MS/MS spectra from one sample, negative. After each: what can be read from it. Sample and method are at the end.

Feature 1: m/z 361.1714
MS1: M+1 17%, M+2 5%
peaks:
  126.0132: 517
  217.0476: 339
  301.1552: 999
Best ion formula, uncertain: C14H25N4O7-. A better scan would help confirm this. tR 419 s. Energy setting: 30.

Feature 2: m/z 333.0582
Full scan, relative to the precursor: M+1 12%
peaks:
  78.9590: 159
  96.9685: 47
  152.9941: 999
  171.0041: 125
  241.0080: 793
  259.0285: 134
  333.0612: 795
The ion is C9H18O11P-. A better scan would help confirm this. Much of the strong signal is not assigned to this ion. tR 417 s. Energy setting: 30.

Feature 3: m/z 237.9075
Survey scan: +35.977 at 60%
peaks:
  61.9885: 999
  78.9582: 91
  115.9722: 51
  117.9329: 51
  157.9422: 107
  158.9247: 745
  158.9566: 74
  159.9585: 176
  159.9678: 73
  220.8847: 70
Reads as inorganic or metal-containing ion. tR 445 s. Energy setting: 30.

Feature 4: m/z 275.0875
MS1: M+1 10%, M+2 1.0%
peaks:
  102.0555: 226  # C4H8NO2- (loss of C6H7NO5)
  127.0522: 91  # C5H7N2O2- (loss of C5H8O5)
  128.0369: 999
  141.0288: 115
  145.0973: 83  # C6H13N2O2- (loss of C4H2O5)
  146.0470: 484  # C5H8NO4- (loss of C5H7NO3)
  178.9851: 346
  190.9419: 95
  238.9690: 107
  257.1126: 97
The ion is C10H15N2O7-. A better scan would help confirm this. tR 441 s. Energy setting: 30.

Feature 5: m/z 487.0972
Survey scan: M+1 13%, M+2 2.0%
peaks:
  59.0147: 79  # C2H3O2-
  78.9608: 73
  96.9731: 20
  261.0283: 99
  304.0313: 999
  304.0574: 143
  336.0547: 150
  428.0087: 85
  428.0334: 868
Tentatively Citicoline, C[N+](C)(C)CCOP(=O)(O)OP(=O)([O-])OCC1OC(n2ccc(N)nc2=O)C(O)C1O (C14H26N4O11P2, [M-H]-). tR 429 s. Energy setting: 30.
Structure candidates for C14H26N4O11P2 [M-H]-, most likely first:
- Citicoline, C[N+](C)(C)CCOP(=O)(O)OP(=O)([O-])OCC1OC(n2ccc(N)nc2=O)C(O)C1O, p=0.56
- other, p=0.44

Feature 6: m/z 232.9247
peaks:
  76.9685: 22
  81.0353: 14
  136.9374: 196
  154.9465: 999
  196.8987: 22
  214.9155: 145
Reads as inorganic or metal-containing ion. The spectrum may be mixed. tR 424 s. Energy setting: 30.

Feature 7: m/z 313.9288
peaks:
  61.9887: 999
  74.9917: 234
Reads as inorganic or metal-containing ion. A better scan would help confirm this. tR 421 s. Energy setting: 30.

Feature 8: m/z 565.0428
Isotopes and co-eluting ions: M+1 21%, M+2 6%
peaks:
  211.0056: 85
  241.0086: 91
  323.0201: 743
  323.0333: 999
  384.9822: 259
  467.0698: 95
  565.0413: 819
Losses from the precursor: C6H12O6 to 384.9822. Candidate ion formulas, none certain: C15H23N2O17P2- (100% of fragment height). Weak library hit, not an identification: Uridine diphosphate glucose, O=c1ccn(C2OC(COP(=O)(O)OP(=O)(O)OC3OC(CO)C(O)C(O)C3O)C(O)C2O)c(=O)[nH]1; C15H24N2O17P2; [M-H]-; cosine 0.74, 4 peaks. tR 424 s. Energy setting: 30.

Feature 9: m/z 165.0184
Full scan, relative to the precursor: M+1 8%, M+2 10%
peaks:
  77.0407: 999  # C6H5- (loss of C2O4)
  121.0309: 563  # C7H5O2- (loss of CO2)
Ion C8H5O4-, likely [M-H]- of C8H6O4; structure open. tR 417 s. Energy setting: 30.
Structure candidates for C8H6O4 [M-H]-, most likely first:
- Terephthalic acid, O=C(O)c1ccc(C(=O)O)cc1, p=0.07
- O=CC1=CC(C(=O)O)=CC1=CO, p=0.06
- other, p=0.87

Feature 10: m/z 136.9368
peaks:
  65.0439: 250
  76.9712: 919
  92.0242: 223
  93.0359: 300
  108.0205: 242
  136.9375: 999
Ion C2HO3S2-, likely [M-H]- of C2H2O3S2; structure open. tR 424 s. Energy setting: 30.

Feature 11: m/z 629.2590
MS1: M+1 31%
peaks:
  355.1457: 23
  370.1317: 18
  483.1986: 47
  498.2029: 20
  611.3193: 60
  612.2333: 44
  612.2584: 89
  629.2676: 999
Losses from the precursor: NH3 to 612.2333, C6H10O4 to 483.1986. No formula scored well. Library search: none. tR 423 s. Energy setting: 30.

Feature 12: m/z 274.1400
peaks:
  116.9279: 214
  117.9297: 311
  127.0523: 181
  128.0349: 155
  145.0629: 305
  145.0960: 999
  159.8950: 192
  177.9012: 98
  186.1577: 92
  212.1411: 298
No formula scored well. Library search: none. tR 443 s. Energy setting: 30.

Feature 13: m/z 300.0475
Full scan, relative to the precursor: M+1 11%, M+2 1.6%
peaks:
  62.9666: 39
  78.9596: 999  # O3P-
Ion C8H15NO9P-, likely [M-H]- of C8H16NO9P; structure open. A better scan would help confirm this. tR 425 s. Energy setting: 30.
Structure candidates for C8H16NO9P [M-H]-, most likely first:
- N-Acetyl-glucosamine 1-phosphate, CC(=O)NC1C(OP(=O)(O)O)OC(CO)C(O)C1O, p=0.26
- N-Acetyl-D-Glucosamine 6-Phosphate, CC(=O)NC1C(O)OC(COP(=O)(O)O)C(O)C1O, p=0.04
- other, p=0.70

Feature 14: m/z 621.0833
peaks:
  61.9909: 68
  116.9320: 13
  158.9253: 66
  282.0363: 157
  380.0157: 999
  603.0671: 117
  603.0964: 29
  604.0554: 616  # C17H24N3O17P2- (loss of NH3)
  621.0910: 304  # C17H27N4O17P2- (precursor)
Best ion formula, uncertain: C17H27N4O17P2-. tR 423 s. Energy setting: 30.

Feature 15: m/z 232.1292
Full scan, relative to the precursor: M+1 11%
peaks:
  61.9899: 61
  73.0388: 107
  145.0982: 999  # C6H13N2O2- (loss of C3H5NO2)
  158.1306: 177  # C7H16N3O- (loss of C2H2O3)
Ion C9H18N3O4-, likely [M-H]- of C9H19N3O4; structure open. A better scan would help confirm this. tR 432 s. Energy setting: 30.
Structure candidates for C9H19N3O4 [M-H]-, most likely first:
- Lysinoalanine, (S,S)-, NC(CCCCNCC(N)C(=O)O)C(=O)O, p=0.12
- other, p=0.88

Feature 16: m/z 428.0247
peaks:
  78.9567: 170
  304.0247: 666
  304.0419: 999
The ion is C11H16N3O11P2-. A better scan would help confirm this. tR 428 s. Energy setting: 30.

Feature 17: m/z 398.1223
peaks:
  61.9889: 999
  86.0220: 41
  114.0256: 94
  128.0361: 100  # C5H6NO3-
  171.0750: 58
Best ion formula, uncertain: C21H20NO7-. A better scan would help confirm this. tR 426 s. Energy setting: 30.

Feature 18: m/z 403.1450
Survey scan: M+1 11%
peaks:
  59.0154: 349
  128.0355: 999  # C5H6NO3-
  145.0613: 269  # C5H9N2O3-
  222.7443: 235
  238.0827: 310  # C10H12N3O4- (loss of C5H11NO5)
  253.0908: 285
  256.0917: 476
  274.1015: 318
  367.1220: 251
  385.1260: 240
Best ion formula, uncertain: C15H23N4O9-. tR 449 s. Energy setting: 30.

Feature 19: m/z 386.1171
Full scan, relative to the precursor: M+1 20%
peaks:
  61.9877: 54
  128.0347: 999  # C5H6NO3-
  141.0152: 27
  151.0840: 28
  195.0787: 21
  239.0639: 123
  239.0796: 35
Best ion formula, uncertain: C15H20N3O9-. tR 435 s. Energy setting: 30.

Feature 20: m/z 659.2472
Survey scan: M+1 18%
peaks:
  338.1357: 46  # C15H20N3O6-
  356.1472: 40
  466.1944: 18
  484.2033: 38
  564.1896: 27
  582.2086: 27
  623.2330: 164  # C26H35N6O12- (loss of 2 H2O)
  641.2451: 999  # C26H37N6O13- (loss of H2O)
  659.2544: 961  # C26H39N6O14- (precursor)
Ion C26H39N6O14-, likely [M-H]- of C26H40N6O14; structure open. tR 437 s. Energy setting: 30.

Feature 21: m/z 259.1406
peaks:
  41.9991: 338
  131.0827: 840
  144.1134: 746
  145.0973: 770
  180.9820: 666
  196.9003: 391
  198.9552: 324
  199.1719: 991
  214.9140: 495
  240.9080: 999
Small ions: 145.0973 C6H13N2O2-. No formula scored well. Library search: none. tR 434 s. Energy setting: 30.

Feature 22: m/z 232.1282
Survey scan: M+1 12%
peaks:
  73.0366: 213
  145.0973: 999  # C6H13N2O2- (loss of C3H5NO2)
  158.1301: 417  # C7H16N3O- (loss of C2H2O3)
Ion C9H18N3O4-, likely [M-H]- of C9H19N3O4; structure open. A better scan would help confirm this. tR 430 s. Energy setting: 30.
Structure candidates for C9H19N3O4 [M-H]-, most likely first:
- Lysinoalanine, (S,S)-, NC(CCCCNCC(N)C(=O)O)C(=O)O, p=0.12
- other, p=0.88

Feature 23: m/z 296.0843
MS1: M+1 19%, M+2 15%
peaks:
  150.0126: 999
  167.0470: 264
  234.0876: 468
The ion is C10H15N3NaO6-. Another ion of the same compound would help confirm this. Much of the strong signal is not assigned to this ion. tR 417 s. Energy setting: 30.

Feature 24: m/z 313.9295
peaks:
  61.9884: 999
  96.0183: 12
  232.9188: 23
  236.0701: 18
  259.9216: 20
Reads as inorganic or metal-containing ion. A better scan would help confirm this. tR 423 s. Energy setting: 30.

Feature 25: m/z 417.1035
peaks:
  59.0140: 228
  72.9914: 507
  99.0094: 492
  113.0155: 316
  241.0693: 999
Small ions: 99.0094 C4H3O3-, 59.0140 C2H3O2-. No formula scored well. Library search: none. The spectrum may be mixed. tR 419 s. Energy setting: 30.

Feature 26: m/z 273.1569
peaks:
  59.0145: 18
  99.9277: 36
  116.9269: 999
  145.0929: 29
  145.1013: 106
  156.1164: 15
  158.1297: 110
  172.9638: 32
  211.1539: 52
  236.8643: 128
Best ion formula, uncertain: C11H21N4O4-. This spectrum alone may not be enough to confirm it. Much of the strong signal is not assigned to this ion. The spectrum may be mixed. tR 440 s. Energy setting: 30.

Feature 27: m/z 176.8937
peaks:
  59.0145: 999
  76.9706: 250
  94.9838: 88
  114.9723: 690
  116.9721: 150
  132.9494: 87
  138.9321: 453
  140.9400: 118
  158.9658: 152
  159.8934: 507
Reads as inorganic or metal-containing ion. The spectrum may be mixed. tR 459 s. Energy setting: 30.

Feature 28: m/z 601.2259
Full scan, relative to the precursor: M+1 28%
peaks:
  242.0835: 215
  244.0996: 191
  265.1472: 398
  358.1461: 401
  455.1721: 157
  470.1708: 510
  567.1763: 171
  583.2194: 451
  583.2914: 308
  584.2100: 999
Losses from the precursor: H2O to 583.2194, C6H10O4 to 455.1721. No formula scored well. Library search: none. tR 431 s. Energy setting: 30.

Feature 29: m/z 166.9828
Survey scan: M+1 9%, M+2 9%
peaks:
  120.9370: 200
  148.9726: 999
Probably not a sample metabolite as such: iron adduct ion, FeC3H11O2S-. tR 419 s. Energy setting: 30.

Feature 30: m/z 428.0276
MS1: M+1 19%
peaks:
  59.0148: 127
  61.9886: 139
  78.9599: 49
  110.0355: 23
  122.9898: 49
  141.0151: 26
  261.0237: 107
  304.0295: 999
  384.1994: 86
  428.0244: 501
Best ion formula, uncertain: C11H16N3O11P2-. May be an in-source fragment. tR 429 s. Energy setting: 30.

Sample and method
Instrument: ABI Sciex 6600 TripleTOF
This injection: run type: pooled QC; method: HILIC, negative mode; material: Holobiont; chromatography: HILIC; ACQUITY UPLC BEH Amide (100 x 2.1mm,1.7um); sample source: holobiont
Study: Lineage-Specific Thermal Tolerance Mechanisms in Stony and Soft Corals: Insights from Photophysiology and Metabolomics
